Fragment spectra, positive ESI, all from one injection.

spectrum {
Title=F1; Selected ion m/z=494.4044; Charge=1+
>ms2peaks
	89.0602   100
	133.0860   51
	85.1017   19 [C6H13+]
	479.3939   17
	177.1120   16
	283.1747   13 [C12H27O7+]
	87.0446   9 [C4H7O2+]
	117.0912   6 [C6H13O2+]
	480.3961   5
	285.2781   5 [C18H37O2+]
	90.0635   5
	97.1016   5 [C7H13+]
	111.1173   3
	134.0893   3
	83.0861   3
	107.0718   3
	447.3465   3
	195.1226   3
}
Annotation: Likely formula C26H52O7 ([M+NH4]+, ion C26H56NO7+). RT 6.2 min.

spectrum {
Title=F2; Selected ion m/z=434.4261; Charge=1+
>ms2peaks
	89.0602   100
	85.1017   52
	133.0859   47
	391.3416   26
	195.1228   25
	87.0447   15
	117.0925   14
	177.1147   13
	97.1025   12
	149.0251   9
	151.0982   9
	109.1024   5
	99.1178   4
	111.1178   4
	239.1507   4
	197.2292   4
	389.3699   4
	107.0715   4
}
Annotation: By mass alone: 133.0859 C6H13O3+, 89.0602 C4H9O2+, 87.0447 C4H7O2+, 85.1017 C6H13+. No formula scored well. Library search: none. RT 6.2 min.

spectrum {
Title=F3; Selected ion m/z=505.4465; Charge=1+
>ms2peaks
	85.1017   100 [C6H13+]
	427.3400   33
	117.0912   32 [C6H13O2+]
	89.0602   16
	97.1025   10
	447.3547   9
	99.1184   9
	83.0869   9
	133.0876   9
	85.0774   8
	363.1791   7
	255.2728   6
	127.1493   6
	86.1056   5
	448.3561   3
	141.1653   3
	113.1334   3
	313.3145   3
}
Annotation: Best ion formula, uncertain: C29H61O6+. Another ion of the same compound would help confirm this. RT 6.5 min.

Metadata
Listed for the study as a whole: Homo sapiens, environmental samples
Mass spectrometer: Orbitrap (Q-Exactive)
Preparation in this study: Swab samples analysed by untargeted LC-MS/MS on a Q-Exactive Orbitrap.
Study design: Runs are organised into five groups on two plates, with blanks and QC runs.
Sample: material: swab
